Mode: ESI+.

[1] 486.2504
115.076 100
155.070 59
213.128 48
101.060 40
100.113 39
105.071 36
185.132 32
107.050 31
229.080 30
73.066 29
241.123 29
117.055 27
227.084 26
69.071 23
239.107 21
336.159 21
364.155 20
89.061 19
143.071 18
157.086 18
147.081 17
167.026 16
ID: By mass alone: 117.055 C5H9O3+, 105.071 C8H9+, 101.060 C5H9O2+, 100.113 C6H14N+, 89.061 C4H9O2+, 73.066 C4H9O+, 69.071 C5H9+. Often a marker: 89.061 (polyethylene glycol unit); isomers are possible. Formula candidates: C24H40NO7S+, score 0.14. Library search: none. RT 11.1 min.

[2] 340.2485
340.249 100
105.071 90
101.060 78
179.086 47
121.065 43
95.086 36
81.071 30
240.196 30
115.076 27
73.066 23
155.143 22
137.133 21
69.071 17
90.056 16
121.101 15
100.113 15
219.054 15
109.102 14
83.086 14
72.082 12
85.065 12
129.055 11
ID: Ion formula probably C19H34NO4+. RT 11.2 min.
Peak assignments: 69.071 C5H9+; 72.082 C4H10N+; 73.066 C4H9O+; 81.071 C6H9+; 83.086 C6H11+; 85.065 C5H9O+; 90.056 C3H8NO2+; 95.086 C7H11+; 100.113 C6H14N+; 101.060 C5H9O2+; 105.071 C8H9+; 109.102 C8H13+; 115.076 C6H11O2+; 121.065 C8H9O+; 121.101 C9H13+; 129.055 C6H9O3+; 137.133 C10H17+; 155.143 C10H19O+ (C9H15NO3 lost); 179.086 C14H11+ (C5H23NO4 lost); 240.196 C14H26NO2+ (C5H8O2 lost); 340.249 C19H34NO4+ precursor

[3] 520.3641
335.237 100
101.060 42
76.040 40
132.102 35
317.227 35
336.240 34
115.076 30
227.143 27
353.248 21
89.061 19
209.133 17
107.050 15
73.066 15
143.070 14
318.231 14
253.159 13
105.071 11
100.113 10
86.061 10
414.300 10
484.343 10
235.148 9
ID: By mass alone: 105.071 C8H9+, 101.060 C5H9O2+, 100.113 C6H14N+, 89.061 C4H9O2+, 86.061 C4H8NO+, 76.040 C2H6NO2+, 73.066 C4H9O+. Often a marker: 89.061 (polyethylene glycol unit); isomers are possible. No formula scored well. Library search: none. RT 11.2 min.

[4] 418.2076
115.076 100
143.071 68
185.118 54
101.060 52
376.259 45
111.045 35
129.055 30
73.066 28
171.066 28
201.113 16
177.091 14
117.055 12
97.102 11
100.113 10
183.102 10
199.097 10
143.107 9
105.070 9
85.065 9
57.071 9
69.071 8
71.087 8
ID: By mass alone: 117.055 C5H9O3+, 105.070 C8H9+, 101.060 C5H9O2+, 100.113 C6H14N+, 97.102 C7H13+, 85.065 C5H9O+, 73.066 C4H9O+, 71.087 C5H11+, 69.071 C5H9+, 57.071 C4H9+. Formula candidates: C19H32NO9+, score 0.48. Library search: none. RT 11.1 min.

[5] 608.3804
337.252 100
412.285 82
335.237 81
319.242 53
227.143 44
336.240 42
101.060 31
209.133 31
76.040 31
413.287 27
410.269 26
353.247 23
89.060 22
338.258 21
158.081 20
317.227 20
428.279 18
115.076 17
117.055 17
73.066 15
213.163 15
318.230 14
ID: Ion formula probably C33H54NO9+. A better scan would help confirm this. RT 11.2 min.
Peak assignments: 73.066 C4H9O+; 76.040 C2H6NO2+; 101.060 C5H9O2+; 115.076 C6H11O2+; 117.055 C5H9O3+; 158.081 C7H12NO3+; 209.133 C16H17+; 213.163 C16H21+; 227.143 C16H19O+; 317.227 C24H29+; 318.230 C16H32NO5+; 319.242 C24H31+; 336.240 C16H34NO6+; 337.252 C24H33O+; 353.247 C24H33O2+; 410.269 C23H38O6+•; 412.285 C26H38NO3+ (C7H16O6 lost)

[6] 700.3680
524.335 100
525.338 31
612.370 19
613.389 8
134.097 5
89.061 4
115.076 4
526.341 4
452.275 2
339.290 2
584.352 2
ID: Formula candidates: C42H49F3N3O3+, score 0.84. The first would be C42H48F3N3O3 as [M+H]+. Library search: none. RT 11.2 min.

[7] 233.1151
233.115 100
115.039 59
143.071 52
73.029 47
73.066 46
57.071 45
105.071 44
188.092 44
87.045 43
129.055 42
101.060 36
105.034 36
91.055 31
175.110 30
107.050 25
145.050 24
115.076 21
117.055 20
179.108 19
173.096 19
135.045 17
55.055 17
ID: By mass alone: 117.055 C5H9O3+, 115.039 C5H7O3+, 105.071 C8H9+, 101.060 C5H9O2+, 91.055 C7H7+, 87.045 C4H7O2+, 73.066 C4H9O+, 73.029 C3H5O2+, 57.071 C4H9+, 55.055 C4H7+. Often a marker: 91.055 (benzyl or tropylium); isomers are possible. No formula scored well. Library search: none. RT 11.3 min.

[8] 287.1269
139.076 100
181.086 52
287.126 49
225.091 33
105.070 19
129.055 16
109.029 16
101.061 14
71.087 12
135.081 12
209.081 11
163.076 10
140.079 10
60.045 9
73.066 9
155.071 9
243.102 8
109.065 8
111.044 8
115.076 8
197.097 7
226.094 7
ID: Ion formula probably C17H19O4+. Another ion of the same compound would help confirm this. RT 11.3 min.
Peak assignments: 71.087 C5H11+; 73.066 C4H9O+; 101.061 C5H9O2+ (C12H10O2 lost); 105.070 C8H9+ (C9H10O4 lost); 109.029 C6H5O2+ (C11H14O2 lost); 109.065 C7H9O+ (C10H10O3 lost); 111.044 C6H7O2+ (C11H12O2 lost); 115.076 C6H11O2+ (C11H8O2 lost); 129.055 C6H9O3+ (C11H10O lost); 135.081 C9H11O+ (C8H8O3 lost); 139.076 C8H11O2+ (C9H8O2 lost); 155.071 C8H11O3+ (C9H8O lost); 163.076 C10H11O2+ (C7H8O2 lost); 181.086 C10H13O3+ (C7H6O lost); 197.097 C14H13O+ (C3H6O3 lost); 209.081 C11H13O4+ (C6H6 lost); 225.091 C15H13O2+ (C2H6O2 lost); 243.102 C15H15O3+ (C2H4O lost); 287.126 C17H19O4+ precursor

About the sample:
Source: Fusarium fujikuroi
Instrument: Q Exactive
Study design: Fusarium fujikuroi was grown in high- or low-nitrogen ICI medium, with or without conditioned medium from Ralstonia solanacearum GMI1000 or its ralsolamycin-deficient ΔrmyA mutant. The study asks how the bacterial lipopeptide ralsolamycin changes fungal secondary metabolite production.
Medium: high-nitrogen ICI medium (60 mM NH4NO3)
Treatment: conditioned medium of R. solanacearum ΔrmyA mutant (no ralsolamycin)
Material: culture extract
Data set: Fusarium
